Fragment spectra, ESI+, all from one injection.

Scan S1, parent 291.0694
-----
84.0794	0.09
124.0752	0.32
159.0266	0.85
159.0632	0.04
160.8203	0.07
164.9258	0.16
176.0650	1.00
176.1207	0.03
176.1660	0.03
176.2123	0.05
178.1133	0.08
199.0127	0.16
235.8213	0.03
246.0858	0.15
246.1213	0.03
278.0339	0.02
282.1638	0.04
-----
[M+Na]+ of C10H12N4O5, probably Inosine, O=c1nc[nH]c2c1ncn2C1OC(CO)C(O)C1O. Likely class: Purine nucleosides. (p = 0.77). Retention 132 s.
Chance of each structure for C10H12N4O5 [M+Na]+: Inosine, O=c1nc[nH]c2c1ncn2C1OC(CO)C(O)C1O 0.77 | Allopurinol riboside, OCC1OC(n2ncc3c(O)ncnc32)C(O)C1O 0.03 | not listed 0.20
Annotated peaks: m/z 124.0752 C7H10NO+

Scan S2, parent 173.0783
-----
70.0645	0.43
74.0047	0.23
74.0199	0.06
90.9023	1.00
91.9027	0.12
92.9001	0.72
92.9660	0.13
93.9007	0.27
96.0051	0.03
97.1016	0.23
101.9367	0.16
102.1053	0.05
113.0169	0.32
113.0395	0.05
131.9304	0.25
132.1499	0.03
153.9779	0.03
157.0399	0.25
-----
Likely inorganic or metal-containing ion. This scan alone may not settle the call. (p = 0.78). Retention 141 s.

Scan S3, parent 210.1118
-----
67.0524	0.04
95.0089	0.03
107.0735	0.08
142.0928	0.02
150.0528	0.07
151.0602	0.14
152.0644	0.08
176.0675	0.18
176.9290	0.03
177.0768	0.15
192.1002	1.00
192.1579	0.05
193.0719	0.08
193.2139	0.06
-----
Ion formula C11H16NO3+; adduct and structure open. This scan alone may not settle the call. Retention 132 s.

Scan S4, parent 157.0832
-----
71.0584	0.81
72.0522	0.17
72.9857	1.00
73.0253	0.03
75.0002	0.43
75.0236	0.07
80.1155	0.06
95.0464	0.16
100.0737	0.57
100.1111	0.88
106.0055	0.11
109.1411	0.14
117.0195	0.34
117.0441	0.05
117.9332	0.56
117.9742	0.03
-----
Likely inorganic or metal-containing ion. This scan alone may not settle the call. (p = 0.76). Retention 143 s.

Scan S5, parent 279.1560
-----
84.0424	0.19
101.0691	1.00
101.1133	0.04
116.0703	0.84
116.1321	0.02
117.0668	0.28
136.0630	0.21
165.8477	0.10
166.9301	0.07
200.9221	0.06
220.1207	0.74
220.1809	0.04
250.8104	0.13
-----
Formula: undetermined. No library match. Retention 137 s.

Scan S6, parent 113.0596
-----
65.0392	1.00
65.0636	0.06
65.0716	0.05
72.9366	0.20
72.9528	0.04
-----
Ion C6H9O2+, likely [M+H]+ of C6H8O2; structure open. (p = 0.90). Retention 141 s.
Annotated peaks: m/z 65.0392 C5H5+ (CH4O2 lost)

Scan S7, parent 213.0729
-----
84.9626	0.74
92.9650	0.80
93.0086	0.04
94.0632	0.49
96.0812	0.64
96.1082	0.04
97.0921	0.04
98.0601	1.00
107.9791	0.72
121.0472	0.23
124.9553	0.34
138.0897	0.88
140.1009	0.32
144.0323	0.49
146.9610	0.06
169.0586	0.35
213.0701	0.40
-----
Formula: undetermined. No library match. Retention 135 s.

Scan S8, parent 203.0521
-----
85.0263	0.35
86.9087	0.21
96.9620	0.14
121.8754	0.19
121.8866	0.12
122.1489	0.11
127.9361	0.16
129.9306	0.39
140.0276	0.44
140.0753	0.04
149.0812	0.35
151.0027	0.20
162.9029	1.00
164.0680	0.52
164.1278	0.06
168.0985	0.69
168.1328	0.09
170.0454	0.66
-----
Tentative composition C6H12NaO6+. This scan alone may not settle the call. Much of the strong signal is not assigned to this ion. Retention 140 s.

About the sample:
Species: Homo sapiens
Mass spectrometer: 6540 Q-TOF LC/MS
Time: 16 h
Material: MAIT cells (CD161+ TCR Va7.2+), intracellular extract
Treatment: IL-12/IL-18 cytokines
Title: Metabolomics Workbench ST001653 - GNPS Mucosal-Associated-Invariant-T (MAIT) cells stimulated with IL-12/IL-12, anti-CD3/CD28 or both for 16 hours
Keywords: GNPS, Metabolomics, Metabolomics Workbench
